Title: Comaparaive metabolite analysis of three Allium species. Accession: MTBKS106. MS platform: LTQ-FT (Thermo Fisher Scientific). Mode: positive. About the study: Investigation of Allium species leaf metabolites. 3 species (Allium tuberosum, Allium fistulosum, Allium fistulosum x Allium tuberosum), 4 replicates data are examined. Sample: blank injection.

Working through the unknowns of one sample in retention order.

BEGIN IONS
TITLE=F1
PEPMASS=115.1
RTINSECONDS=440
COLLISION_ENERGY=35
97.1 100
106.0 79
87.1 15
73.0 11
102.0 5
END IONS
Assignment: Tentative composition C5H11N2O+.

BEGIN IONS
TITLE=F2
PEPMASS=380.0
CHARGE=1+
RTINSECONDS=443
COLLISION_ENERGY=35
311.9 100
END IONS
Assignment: Likely inorganic or metal-containing ion. A better scan would help confirm this.

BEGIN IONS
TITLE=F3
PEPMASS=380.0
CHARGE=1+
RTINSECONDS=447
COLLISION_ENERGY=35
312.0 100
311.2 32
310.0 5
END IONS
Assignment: Likely inorganic or metal-containing ion. A better scan would help confirm this.
